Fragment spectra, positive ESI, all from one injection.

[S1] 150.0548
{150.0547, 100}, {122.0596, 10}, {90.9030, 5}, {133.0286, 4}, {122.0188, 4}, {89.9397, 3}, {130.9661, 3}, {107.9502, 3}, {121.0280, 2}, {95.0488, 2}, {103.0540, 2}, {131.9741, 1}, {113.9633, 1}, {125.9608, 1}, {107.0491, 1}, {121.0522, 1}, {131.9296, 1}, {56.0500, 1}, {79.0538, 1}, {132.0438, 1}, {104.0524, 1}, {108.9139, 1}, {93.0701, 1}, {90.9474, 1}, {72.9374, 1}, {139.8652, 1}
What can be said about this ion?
The ion is C8H8NO2+. It comes off at 0.6 min.

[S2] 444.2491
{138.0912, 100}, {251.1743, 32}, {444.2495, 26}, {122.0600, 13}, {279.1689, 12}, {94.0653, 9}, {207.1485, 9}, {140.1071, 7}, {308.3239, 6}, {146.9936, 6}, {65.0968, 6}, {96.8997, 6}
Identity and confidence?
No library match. Candidate ion formulas, none certain: C24H34N3O5+ (score 0.61, explains 76%). If right, neutral C24H33N3O5, [M+H]+. If C24H34N3O5+: main product ions: 279.1689 C15H23N2O3+, 251.1743 C14H23N2O2+, 207.1485 C12H19N2O+, 140.1071 C8H14NO+, 138.0912 C8H12NO+, 122.0600 C7H8NO+, 94.0653 C6H8N+. It comes off at 4.7 min.

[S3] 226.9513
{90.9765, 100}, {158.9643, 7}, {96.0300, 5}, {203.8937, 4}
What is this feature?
Reads as inorganic or metal-containing ion. It comes off at 7.5 min.

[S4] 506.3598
{104.1069, 100} [C5H14NO+], {184.0730, 20} [C5H15NO4P+], {86.0965, 13} [C5H12N+], {506.3594, 5} [C26H53NO6P+ (precursor)], {124.9997, 3}
What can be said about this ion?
Likely the lipid LPC O-18:2 (C26H52NO6P, [M+H]+). It comes off at 6.2 min.

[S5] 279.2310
{81.0699, 100} [C6H9+ (C12H22O2 lost)], {95.0853, 92} [C7H11+ (C11H20O2 lost)], {279.2310, 91} [C18H31O2+ (precursor)], {71.0857, 64} [C5H11+], {99.0803, 53} [C6H11O+ (C12H20O lost)], {67.0545, 52} [C5H7+], {147.1164, 37} [C11H15+ (C7H16O2 lost)], {109.1011, 35} [C8H13+ (C10H18O2 lost)], {80.9478, 25}, {165.1273, 22} [C11H17O+ (C7H14O lost)], {261.2212, 22} [C18H29O+ (H2O lost)], {121.1009, 21} [C9H13+ (C9H18O2 lost)], {137.1322, 20} [C10H17+ (C8H14O2 lost)], {93.0698, 19} [C7H9+ (C11H22O2 lost)], {107.0855, 18} [C8H11+ (C10H20O2 lost)], {163.1477, 17} [C12H19+ (C6H12O2 lost)], {135.1164, 16} [C10H15+ (C8H16O2 lost)], {123.1166, 14} [C9H15+ (C9H16O2 lost)], {69.0702, 14} [C5H9+], {173.1320, 14}, {163.1114, 12} [C11H15O+ (C7H16O lost)], {153.1269, 10} [C10H17O+ (C8H14O lost)], {149.1331, 9} [C11H17+ (C7H14O2 lost)], {105.0699, 7} [C8H9+ (C10H22O2 lost)], {83.0856, 7} [C6H11+ (C12H20O2 lost)], {243.2104, 6} [C18H27+ (2 H2O lost)], {97.0646, 6} [C6H9O+ (C12H22O lost)], {91.0544, 6} [C7H7+ (C11H24O2 lost)]
Annotation?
The ion is C18H31O2+. Likely class: Fatty Acyls. It comes off at 6.8 min.

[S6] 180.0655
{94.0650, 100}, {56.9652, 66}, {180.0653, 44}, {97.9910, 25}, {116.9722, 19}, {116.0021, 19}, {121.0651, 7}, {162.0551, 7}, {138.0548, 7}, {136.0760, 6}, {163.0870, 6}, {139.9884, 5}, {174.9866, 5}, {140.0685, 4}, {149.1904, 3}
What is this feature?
[M+H]+ of C9H9NO3, probably 4-Acetamidobenzoic acid, CC(=O)Nc1ccc(C(=O)O)cc1. It comes off at 2.1 min.

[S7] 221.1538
{193.1584, 100} [C13H21O+ (CO lost)], {221.1543, 27} [C14H21O2+ (precursor)], {90.9767, 17}, {156.9699, 7}, {161.0604, 6}, {161.1329, 5} [C12H17+ (C2H4O2 lost)], {123.0799, 5} [C8H11O+ (C6H10O lost)], {194.1622, 5}, {92.0125, 4}, {67.9531, 4}, {50.0022, 4}
Identity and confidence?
Ion formula probably C14H21O2+. It comes off at 3.8 min.

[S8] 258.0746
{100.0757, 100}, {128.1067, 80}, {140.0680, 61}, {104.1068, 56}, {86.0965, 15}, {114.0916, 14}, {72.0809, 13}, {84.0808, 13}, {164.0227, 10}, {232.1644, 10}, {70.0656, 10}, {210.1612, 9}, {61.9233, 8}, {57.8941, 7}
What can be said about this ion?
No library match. Formula: undetermined. By mass alone: 114.0916 C6H12NO+, 104.1068 C5H14NO+, 100.0757 C5H10NO+, 86.0965 C5H12N+, 84.0808 C5H10N+, 72.0809 C4H10N+, 70.0656 C4H8N+. It comes off at 0.5 min.

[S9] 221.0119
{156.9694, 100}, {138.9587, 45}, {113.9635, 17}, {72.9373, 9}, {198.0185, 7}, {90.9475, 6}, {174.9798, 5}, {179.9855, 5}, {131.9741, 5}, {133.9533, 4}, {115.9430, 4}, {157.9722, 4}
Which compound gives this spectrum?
Reads as inorganic or metal-containing ion. It comes off at 12.0 min.

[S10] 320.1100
{320.1083, 100} [C14H19NNaO6+ (precursor)], {230.0792, 27} [C11H13NNaO3+ (C3H6O3 lost)], {188.0673, 26} [C9H11NNaO2+ (C5H8O4 lost)], {174.0383, 14}, {86.0963, 12} [C5H12N+], {171.0502, 10}, {113.0212, 10} [C3H6NaO3+], {84.0806, 9} [C5H10N+], {120.0807, 9} [C8H10N+], {302.1010, 7}, {193.8788, 6}, {106.8793, 5}, {80.0525, 5}, {57.9973, 4}
Identity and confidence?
Likely formula C14H19NO6 ([M+Na]+, ion C14H19NNaO6+). It comes off at 0.5 min.
Possible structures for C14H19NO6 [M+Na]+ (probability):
- 9% O=C(O)C(Cc1ccccc1)NC1OC(CO)C(O)C1O
- 4% O=C(O)C(Cc1ccccc1)NCC(O)=C(O)C(O)CO
- 87% not listed

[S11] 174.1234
{174.1236, 100} [C7H16N3O2+ (precursor)], {70.0653, 31} [C4H8N+ (C3H8N2O2 lost)], {87.0440, 28} [C4H7O2+ (C3H9N3 lost)], {60.0560, 20}, {116.0704, 19} [C5H10NO2+ (C2H6N2 lost)], {71.0606, 18} [C3H7N2+ (C4H9NO2 lost)], {157.0605, 16}, {104.0704, 16} [C4H10NO2+ (C3H6N2 lost)], {84.0443, 15} [C4H6NO+ (C3H10N2O lost)], {57.0451, 13} [C2H5N2+ (C5H11NO2 lost)], {130.0496, 11}, {128.1068, 10}, {129.0656, 10} [C5H9N2O2+ (C2H7N lost)], {111.0551, 10} [C5H7N2O+ (C2H9NO lost)], {130.0973, 7} [C5H12N3O+ (C2H4O lost)], {143.0813, 7} [C6H11N2O2+ (CH5N lost)], {83.0604, 6} [C4H7N2+ (C3H9NO2 lost)], {86.0600, 6} [C4H8NO+ (C3H8N2O lost)], {158.0922, 6} [C6H12N3O2+ (CH4 lost)], {72.0810, 5} [C4H10N+ (C3H6N2O2 lost)], {132.9581, 5}, {84.0809, 4} [C5H10N+ (C2H6N2O2 lost)], {125.0711, 4} [C6H9N2O+ (CH7NO lost)], {114.0549, 4} [C5H8NO2+ (C2H8N2 lost)], {102.0549, 4} [C4H8NO2+ (C3H8N2 lost)], {128.0706, 3} [C6H10NO2+ (CH6N2 lost)], {88.0869, 3} [C3H10N3+ (C4H6O2 lost)], {68.0499, 3} [C4H6N+ (C3H10N2O2 lost)]
What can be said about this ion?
Likely formula C7H15N3O2 ([M+H]+, ion C7H16N3O2+). Likely class: Carboxylic acids and derivatives. It comes off at 0.4 min.
Possible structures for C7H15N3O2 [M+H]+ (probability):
- 21% CN=C(NC)NCCCC(=O)O (in silico)
- 79% not listed

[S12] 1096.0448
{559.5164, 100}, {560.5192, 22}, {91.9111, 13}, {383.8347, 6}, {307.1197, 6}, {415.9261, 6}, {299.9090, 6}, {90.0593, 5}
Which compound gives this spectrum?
Ion formula probably C68H136N4NaO4+. Another ion of the same compound would help confirm this. Some main peaks are unassigned, so the spectrum may be mixed. It comes off at 11.4 min.

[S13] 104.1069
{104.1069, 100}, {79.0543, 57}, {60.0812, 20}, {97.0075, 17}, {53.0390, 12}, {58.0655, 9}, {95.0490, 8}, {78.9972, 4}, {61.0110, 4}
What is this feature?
The ion is C5H14NO+. It comes off at 0.6 min.

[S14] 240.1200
{240.1223, 100} [C12H18NO4+ (precursor)], {140.0707, 53} [C7H10NO2+ (C5H8O2 lost)], {101.0594, 25} [C5H9O2+ (C7H9NO2 lost)], {55.0546, 11} [C4H7+ (C8H11NO4 lost)]
Which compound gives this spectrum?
Likely formula C12H17NO4 ([M+H]+, ion C12H18NO4+). It comes off at 1.1 min.

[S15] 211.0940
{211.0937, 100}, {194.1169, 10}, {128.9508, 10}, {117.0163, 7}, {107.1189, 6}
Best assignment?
Ion formula probably C9H16NaO4+. This scan alone may not settle the call. It comes off at 3.2 min.

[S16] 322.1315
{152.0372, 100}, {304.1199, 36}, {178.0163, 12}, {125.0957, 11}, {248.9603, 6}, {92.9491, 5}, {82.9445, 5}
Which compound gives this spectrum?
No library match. Candidate ion formulas, none certain: C13H24NO6S+ (score 0.89, explains 77%). If right, neutral C13H23NO6S, [M+H]+. If C13H24NO6S+: fragments: 304.1199 C13H22NO5S+, 178.0163 C5H8NO4S+, 152.0372 C4H10NO3S+, 125.0957 C8H13O+. Losses from the precursor: H2O to 304.1199. It comes off at 2.2 min.

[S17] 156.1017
{156.1017, 100} [C8H14NO2+ (precursor)], {112.0755, 22} [C6H10NO+ (C2H4O lost)], {100.0755, 11} [C5H10NO+ (C3H4O lost)], {84.0807, 7} [C5H10N+ (C3H4O2 lost)], {110.0709, 6}, {70.0654, 5} [C4H8N+ (C4H6O2 lost)], {86.0964, 4} [C5H12N+ (C3H2O2 lost)], {115.9637, 4}, {97.0283, 3} [C5H5O2+ (C3H9N lost)], {72.9372, 3}, {113.9636, 3}, {72.0809, 2} [C4H10N+ (C4H4O2 lost)], {82.0651, 2} [C5H8N+ (C3H6O2 lost)], {138.0913, 2} [C8H12NO+ (H2O lost)], {96.0807, 2} [C6H10N+ (C2H4O2 lost)], {88.0757, 1} [C4H10NO+ (C4H4O lost)], {114.0910, 1} [C6H12NO+ (C2H2O lost)], {138.1270, 1}, {86.0598, 1}, {56.9652, 1}, {74.0966, 1}, {114.9649, 1}, {85.0887, 1}, {69.0701, 1}
Best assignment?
Ion formula probably C8H14NO2+. It comes off at 0.5 min.

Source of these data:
Source: Rattus norvegicus
Mass spectrometer: Q Exactive
Method: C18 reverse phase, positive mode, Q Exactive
Material: cecum
Setting: site NY
Extract: 50% MeOH
Title: CMI - SEED - Cecum Metabolomics
